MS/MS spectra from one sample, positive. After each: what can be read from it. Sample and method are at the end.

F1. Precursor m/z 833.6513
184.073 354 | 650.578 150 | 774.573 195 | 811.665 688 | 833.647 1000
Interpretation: The ion is C47H91N2NaO6P+. Likely class: Sphingolipids. Retention 451 s.
Peaks: 833.647: C47H91N2NaO6P+ (precursor) | 774.573: C44H82NNaO6P+ (loss of C3H9N)

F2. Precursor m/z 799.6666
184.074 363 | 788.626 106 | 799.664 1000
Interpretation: Likely formula C46H91N2O6P ([M+H]+, ion C46H92N2O6P+). Likely class: Sphingolipids. Retention 473 s.
Peaks: 799.664: C46H92N2O6P+ (precursor) | 184.074: C5H15NO4P+

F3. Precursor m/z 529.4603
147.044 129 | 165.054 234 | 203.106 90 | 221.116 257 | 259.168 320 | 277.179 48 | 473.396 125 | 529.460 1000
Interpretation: Tentatively CCCCCCCCCCCCCCCCCCOC(=O)C=Cc1cc(C(C)(C)C)c(O)c(C(C)(C)C)c1 or a related isomer (C35H60O3, [M+H]+). Likely class: Fatty Acyls. Retention 503 s.
Structure candidates for C35H60O3 [M+H]+, most likely first: CCCCCCCCCCCCCCCCCCOC(=O)C=Cc1cc(C(C)(C)C)c(O)c(C(C)(C)C)c1 69% | none of these 31%
Peaks: 529.460: C35H61O3+ (precursor) | 473.396: C31H53O3+ (loss of C4H8) | 277.179: C17H25O3+ | 259.168: C17H23O2+ | 221.116: C13H17O3+ | 203.106: C13H15O2+ | 165.054: C9H9O3+ | 147.044: C9H7O2+

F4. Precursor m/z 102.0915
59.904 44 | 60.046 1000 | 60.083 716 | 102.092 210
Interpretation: Ion formula probably C5H12NO+. Much of the strong signal is not assigned to this ion. Retention 510 s.

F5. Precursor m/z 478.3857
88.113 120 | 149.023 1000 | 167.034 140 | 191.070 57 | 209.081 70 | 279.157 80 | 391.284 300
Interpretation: Ion formula probably C29H52NO4+. A better scan would help confirm this. Retention 493 s.
Peaks: 391.284: C24H39O4+ (loss of C5H13N) | 209.081: C11H13O4+ | 191.070: C11H11O3+ | 167.034: C8H7O4+ | 149.023: C8H5O3+

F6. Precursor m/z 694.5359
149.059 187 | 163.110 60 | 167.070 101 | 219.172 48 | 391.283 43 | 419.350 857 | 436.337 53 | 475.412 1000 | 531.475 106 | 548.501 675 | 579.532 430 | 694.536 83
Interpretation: The ion is C37H77NO8P+. Likely class: Glycerophospholipids. A better scan would help confirm this. Retention 501 s.
Peaks: 694.536: C37H77NO8P+ (precursor) | 548.501: C35H66NO3+ | 531.475: C35H63O3+ | 167.070: C9H11O3+ | 149.059: C9H9O2+

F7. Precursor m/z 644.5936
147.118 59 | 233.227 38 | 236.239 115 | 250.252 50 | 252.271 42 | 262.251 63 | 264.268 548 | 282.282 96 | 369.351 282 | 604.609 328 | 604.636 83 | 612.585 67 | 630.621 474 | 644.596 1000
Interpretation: Probably Cer 40:1;O2, C40H79NO3, as [M+Na]+. Retention 513 s.

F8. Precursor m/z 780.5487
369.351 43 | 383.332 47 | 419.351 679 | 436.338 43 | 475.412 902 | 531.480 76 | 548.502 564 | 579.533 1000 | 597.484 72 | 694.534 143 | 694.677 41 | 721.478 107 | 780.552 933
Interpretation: Probably PC 34:2, C42H80NO8P, as [M+Na]+. Another ion of the same compound would help confirm this. Retention 501 s.
Peaks: 780.552: C42H80NNaO8P+ (precursor) | 721.478: C39H71NaO8P+ (loss of C3H9N) | 531.480: C35H63O3+ | 436.338: C24H47NNaO4+ | 383.332: C27H43O+

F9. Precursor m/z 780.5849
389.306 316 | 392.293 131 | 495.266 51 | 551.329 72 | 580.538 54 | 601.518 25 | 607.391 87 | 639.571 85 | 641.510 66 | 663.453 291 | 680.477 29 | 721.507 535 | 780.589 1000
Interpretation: Ion formula probably C45H83NO7P+. Retention 465 s.

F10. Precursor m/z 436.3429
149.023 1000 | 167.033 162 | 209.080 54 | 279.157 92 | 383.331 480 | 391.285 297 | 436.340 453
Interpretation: Likely formula C26H42O4 ([M+NH4]+, ion C26H46NO4+). Likely class: Benzene and substituted derivatives. Retention 500 s.
Peaks: 436.340: C26H46NO4+ (precursor) | 391.285: C24H39O4+ (loss of C2H7N) | 209.080: C11H13O4+ | 149.023: C8H5O3+

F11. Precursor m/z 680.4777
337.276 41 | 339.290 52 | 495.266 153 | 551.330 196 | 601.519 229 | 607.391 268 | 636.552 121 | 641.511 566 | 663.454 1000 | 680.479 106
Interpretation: Ion formula probably C42H67NO4P+. Likely class: Organic phosphoric acids and derivatives. Retention 465 s.
Peaks: 680.479: C42H67NO4P+ (precursor) | 663.454: C42H64O4P+ (loss of NH3) | 607.391: C38H56O4P+ (loss of C4H11N) | 601.519: C42H67NO+• | 551.330: C34H48O4P+ | 495.266: C30H40O4P+

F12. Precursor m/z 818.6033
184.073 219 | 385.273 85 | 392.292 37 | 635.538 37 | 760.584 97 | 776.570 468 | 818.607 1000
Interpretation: Ion formula probably C48H85NO7P+. Likely class: Glycerophospholipids. A better scan would help confirm this. Retention 438 s.
Peaks: 818.607: C48H85NO7P+ (precursor) | 776.570: C46H81O7P+• | 392.292: C20H43NO4P+ | 184.073: C5H15NO4P+

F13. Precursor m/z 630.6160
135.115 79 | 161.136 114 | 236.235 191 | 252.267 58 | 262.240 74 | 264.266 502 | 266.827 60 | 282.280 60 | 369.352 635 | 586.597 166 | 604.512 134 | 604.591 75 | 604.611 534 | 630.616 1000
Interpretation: Ion formula probably C42H80NO2+. A better scan would help confirm this. Retention 513 s.

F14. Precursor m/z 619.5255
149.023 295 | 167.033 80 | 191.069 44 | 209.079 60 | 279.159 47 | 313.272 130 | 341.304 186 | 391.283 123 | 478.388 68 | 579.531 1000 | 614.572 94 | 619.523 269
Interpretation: Ion formula probably C37H72NaO5+. Retention 508 s.
Peaks: 619.523: C37H72NaO5+ (precursor) | 391.283: C22H40NaO4+ | 341.304: C21H41O3+ | 313.272: C19H37O3+ | 209.079: C9H14NaO4+

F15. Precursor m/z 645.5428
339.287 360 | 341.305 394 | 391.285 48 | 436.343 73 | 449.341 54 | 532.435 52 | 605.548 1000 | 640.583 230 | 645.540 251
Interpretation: Likely formula C39H74O5 ([M+Na]+, ion C39H74NaO5+). Likely class: Glycerolipids. Retention 511 s.
Peaks: 645.540: C39H74NaO5+ (precursor) | 341.305: C21H41O3+ | 339.287: C19H40NaO3+

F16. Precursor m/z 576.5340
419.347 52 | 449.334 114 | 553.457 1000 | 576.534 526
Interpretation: Ion formula probably C37H70NO3+. A better scan would help confirm this. Much of the strong signal is not assigned to this ion. Retention 496 s.

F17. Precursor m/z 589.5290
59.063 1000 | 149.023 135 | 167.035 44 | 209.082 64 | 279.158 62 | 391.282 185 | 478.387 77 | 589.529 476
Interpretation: The ion is C37H69N2O3+. Another ion of the same compound would help confirm this. Much of the strong signal is not assigned to this ion. Retention 493 s.

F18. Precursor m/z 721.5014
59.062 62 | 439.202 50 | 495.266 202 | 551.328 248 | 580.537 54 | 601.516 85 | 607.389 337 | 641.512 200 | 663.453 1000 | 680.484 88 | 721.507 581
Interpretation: Ion formula probably C44H70N2O4P+. Another ion of the same compound would help confirm this. Retention 465 s.
Peaks: 721.507: C44H70N2O4P+ (precursor) | 680.484: C42H67NO4P+ (loss of C2H3N) | 663.453: C42H64O4P+ (loss of C2H6N2) | 607.389: C38H56O4P+ | 551.328: C34H48O4P+ | 495.266: C30H40O4P+ | 439.202: C26H32O4P+

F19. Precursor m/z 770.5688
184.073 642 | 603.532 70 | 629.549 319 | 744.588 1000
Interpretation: Ion formula probably C43H81NO8P+. Retention 440 s.

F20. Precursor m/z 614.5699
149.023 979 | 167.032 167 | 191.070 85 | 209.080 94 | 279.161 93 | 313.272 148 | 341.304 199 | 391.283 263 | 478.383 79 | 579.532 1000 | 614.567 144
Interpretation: Ion formula probably C37H76NO5+. Retention 508 s.

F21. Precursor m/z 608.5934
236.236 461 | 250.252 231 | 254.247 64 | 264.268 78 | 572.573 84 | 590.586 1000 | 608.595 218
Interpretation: A weak lead: Cer 39:1;O2, C39H77NO3, [M+H]+. Retention 498 s.
Peaks: 608.595: C39H78NO3+ (precursor) | 590.586: C39H76NO2+ (loss of H2O) | 572.573: C39H74NO+ (loss of 2 H2O) | 264.268: C18H34N+ | 254.247: C16H32NO+ | 250.252: C17H32N+ | 236.236: C16H30N+

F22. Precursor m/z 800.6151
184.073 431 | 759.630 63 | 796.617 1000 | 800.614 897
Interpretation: Ion formula probably C45H87NO8P+. Retention 443 s.

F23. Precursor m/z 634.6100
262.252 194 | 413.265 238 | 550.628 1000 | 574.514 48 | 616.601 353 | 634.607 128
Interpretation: Likely formula C41H79NO3 ([M+H]+, ion C41H80NO3+). A better scan would help confirm this. Retention 506 s.
Peaks: 634.607: C41H80NO3+ (precursor) | 616.601: C41H78NO2+ (loss of H2O) | 550.628: C38H80N+ (loss of C3O3) | 262.252: C18H32N+

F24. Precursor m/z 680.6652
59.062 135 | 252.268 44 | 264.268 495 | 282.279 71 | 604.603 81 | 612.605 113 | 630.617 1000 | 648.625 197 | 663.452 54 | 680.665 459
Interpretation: Reads as inorganic or metal-containing ion. A better scan would help confirm this. Retention 509 s.

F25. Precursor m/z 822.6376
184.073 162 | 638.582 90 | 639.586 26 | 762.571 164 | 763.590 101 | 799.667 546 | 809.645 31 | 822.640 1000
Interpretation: Ion formula probably C48H89NO7P+. A better scan would help confirm this. Retention 473 s.

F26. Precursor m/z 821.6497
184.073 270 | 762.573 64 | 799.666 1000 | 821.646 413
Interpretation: The ion is C46H91N2NaO6P+. Much of the strong signal is not assigned to this ion. Retention 473 s.

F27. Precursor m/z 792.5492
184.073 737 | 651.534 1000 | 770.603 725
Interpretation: Ion formula probably C45H79NO8P+. Likely class: Glycerophospholipids. Retention 421 s.
Peaks: 651.534: C43H71O4+ | 184.073: C5H15NO4P+

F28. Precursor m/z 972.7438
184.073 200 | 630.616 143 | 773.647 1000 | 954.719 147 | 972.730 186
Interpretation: Ion formula probably C56H103NNaO10+. Another ion of the same compound would help confirm this. Retention 464 s.
Peaks: 773.647: C45H89O9+ | 184.073: C10H11NNaO+

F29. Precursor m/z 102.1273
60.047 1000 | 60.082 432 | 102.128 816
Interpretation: Ion formula probably C6H16N+. Much of the strong signal is not assigned to this ion. Retention 500 s.

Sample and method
Organism: Homo sapiens
Sample metadata: material: plasma
Study: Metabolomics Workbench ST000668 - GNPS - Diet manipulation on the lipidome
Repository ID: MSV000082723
